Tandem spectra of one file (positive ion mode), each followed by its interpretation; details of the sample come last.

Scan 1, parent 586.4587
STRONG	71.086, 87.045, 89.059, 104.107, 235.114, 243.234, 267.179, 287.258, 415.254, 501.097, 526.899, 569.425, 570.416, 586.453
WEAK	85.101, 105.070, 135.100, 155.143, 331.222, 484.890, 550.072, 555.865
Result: Composition C29H64NO10+; not identified further. A better scan would help confirm this. Elutes at 197 s.
Annotated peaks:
  586.453: C29H64NO10+ precursor
  569.425: C29H61O10+ (loss of NH3)
  415.254: C18H39O10+ (loss of C11H25N)
  287.258: C17H35O3+
  267.179: C12H27O6+
  155.143: C10H19O+
  105.070: C8H9+
  89.059: C4H9O2+
  85.101: C6H13+
  71.086: C5H11+

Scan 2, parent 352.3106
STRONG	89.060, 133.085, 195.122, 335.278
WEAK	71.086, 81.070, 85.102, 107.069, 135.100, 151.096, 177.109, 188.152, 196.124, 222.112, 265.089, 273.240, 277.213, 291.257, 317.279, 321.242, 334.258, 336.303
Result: Low-mass fragments fit 89.060 C4H9O2+, 85.102 C6H13+, 71.086 C5H11+. Often a marker: 89.060 (polyethylene glycol unit); isomers are possible. Formula: undetermined. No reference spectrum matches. Elutes at 192 s.

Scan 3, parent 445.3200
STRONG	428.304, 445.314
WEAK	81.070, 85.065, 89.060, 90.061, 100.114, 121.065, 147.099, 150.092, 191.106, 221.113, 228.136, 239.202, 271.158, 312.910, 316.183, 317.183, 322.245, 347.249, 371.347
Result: Low-mass fragments fit 150.092 C9H12NO+, 121.065 C8H9O+, 89.060 C4H9O2+, 81.070 C6H9+. Often a marker: 89.060 (polyethylene glycol unit); isomers are possible. Formula: undetermined. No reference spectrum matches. Elutes at 189 s.

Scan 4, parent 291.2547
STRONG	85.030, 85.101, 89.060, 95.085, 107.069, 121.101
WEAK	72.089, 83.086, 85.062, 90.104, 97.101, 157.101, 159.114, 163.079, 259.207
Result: C16H35O4+; most likely C16H34O4 as [M+H]+. No structure assigned. Elutes at 194 s.
Annotated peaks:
  121.101: C9H13+ (loss of C7H22O4)
  95.085: C7H11+ (loss of C9H24O4)
  85.101: C6H13+
  83.086: C6H11+
Chance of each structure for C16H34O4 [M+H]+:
  2-[2-(2-decoxyethoxy)ethoxy]ethanol, CCCCCCCCCCOCCOCCOCCO (0.16)
  none of these (0.84)

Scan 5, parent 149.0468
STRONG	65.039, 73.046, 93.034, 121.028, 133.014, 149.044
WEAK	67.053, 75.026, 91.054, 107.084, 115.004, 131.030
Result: Tentative composition C6H5N4O+. Elutes at 194 s.
Annotated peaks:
  149.044: C6H5N4O+ precursor
  121.028: C5H3N3O+•

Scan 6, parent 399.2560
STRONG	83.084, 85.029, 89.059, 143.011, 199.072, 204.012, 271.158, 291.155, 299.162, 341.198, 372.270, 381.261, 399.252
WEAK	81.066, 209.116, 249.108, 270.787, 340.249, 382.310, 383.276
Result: Tentative composition C18H40O7P+. The call may need more than this one scan. Elutes at 191 s.
Annotated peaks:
  399.252: C18H40O7P+ precursor
  299.162: C12H28O6P+ (loss of C6H12O)
  209.116: C12H17O3+ (loss of C6H23O4P)
  199.072: C6H16O5P+
  89.059: C4H9O2+
  85.029: C4H5O2+
Chance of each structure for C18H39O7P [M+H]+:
  Tri(butoxyethyl)phosphate, CCCCOCCOP(=O)(OCCOCCCC)OCCOCCCC (0.44)
  none of these (0.56)

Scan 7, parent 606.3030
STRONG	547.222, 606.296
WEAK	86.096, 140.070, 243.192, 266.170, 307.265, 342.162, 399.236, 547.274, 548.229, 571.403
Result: Tentative composition C30H50KNO7P+. Another ion of the same compound would help confirm this. Elutes at 196 s.
Annotated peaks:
  606.296: C30H50KNO7P+ precursor
  547.222: C27H41KO7P+ (loss of C3H9N)
  140.070: C7H10NO2+
  86.096: C5H12N+

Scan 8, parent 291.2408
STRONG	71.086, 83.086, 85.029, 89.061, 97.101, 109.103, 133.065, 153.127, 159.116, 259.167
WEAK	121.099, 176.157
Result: Low-mass fragments fit 97.101 C7H13+, 85.029 C4H5O2+, 83.086 C6H11+, 71.086 C5H11+. Formula: undetermined. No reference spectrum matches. Elutes at 191 s.

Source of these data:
Acquired on: 6560 Q-TOF LC/MS
Study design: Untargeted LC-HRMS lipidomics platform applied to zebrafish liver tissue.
Run type: pooled QC
Data set: Lipidomics of zebrafish liver tissues
